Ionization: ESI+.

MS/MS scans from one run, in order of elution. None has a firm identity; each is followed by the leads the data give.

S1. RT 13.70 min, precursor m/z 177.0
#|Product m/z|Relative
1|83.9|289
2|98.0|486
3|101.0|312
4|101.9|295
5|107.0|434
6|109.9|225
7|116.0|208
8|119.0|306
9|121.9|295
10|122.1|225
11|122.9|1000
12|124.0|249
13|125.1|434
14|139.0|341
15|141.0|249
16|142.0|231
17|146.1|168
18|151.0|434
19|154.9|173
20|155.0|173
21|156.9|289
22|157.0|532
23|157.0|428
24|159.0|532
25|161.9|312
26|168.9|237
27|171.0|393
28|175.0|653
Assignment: Reads as inorganic or metal-containing ion. (p = 0.65)

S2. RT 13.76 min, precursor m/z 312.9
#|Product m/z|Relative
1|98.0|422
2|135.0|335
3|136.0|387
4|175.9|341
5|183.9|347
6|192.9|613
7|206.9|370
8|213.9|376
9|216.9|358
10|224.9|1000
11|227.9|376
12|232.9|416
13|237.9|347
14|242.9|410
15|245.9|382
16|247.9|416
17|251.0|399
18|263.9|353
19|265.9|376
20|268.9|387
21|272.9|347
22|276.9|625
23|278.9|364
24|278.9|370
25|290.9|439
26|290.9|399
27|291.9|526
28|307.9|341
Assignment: Reads as inorganic or metal-containing ion. (p = 0.65)

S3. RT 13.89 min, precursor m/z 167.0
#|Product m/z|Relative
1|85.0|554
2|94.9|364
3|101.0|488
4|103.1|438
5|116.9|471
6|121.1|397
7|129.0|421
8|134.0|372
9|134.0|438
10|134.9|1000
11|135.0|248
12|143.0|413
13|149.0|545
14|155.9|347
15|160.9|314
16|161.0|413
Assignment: Reads as inorganic or metal-containing ion. (p = 0.65)

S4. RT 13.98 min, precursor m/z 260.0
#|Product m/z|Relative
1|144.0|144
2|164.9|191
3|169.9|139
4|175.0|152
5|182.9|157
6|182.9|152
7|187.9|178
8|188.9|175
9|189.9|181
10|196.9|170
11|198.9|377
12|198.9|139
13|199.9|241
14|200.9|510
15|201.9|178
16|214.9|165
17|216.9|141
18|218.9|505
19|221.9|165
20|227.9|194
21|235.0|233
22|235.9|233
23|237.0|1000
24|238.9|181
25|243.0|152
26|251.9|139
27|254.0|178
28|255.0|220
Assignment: Reads as inorganic or metal-containing ion. (p = 0.65)

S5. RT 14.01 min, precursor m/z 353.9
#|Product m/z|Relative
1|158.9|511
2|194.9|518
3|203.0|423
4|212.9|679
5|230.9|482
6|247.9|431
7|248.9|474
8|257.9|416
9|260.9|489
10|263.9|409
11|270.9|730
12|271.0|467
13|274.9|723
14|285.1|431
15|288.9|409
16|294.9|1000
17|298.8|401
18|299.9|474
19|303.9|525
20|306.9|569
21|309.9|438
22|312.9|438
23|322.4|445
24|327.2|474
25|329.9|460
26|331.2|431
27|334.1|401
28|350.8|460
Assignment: Reads as inorganic or metal-containing ion. (p = 0.65)
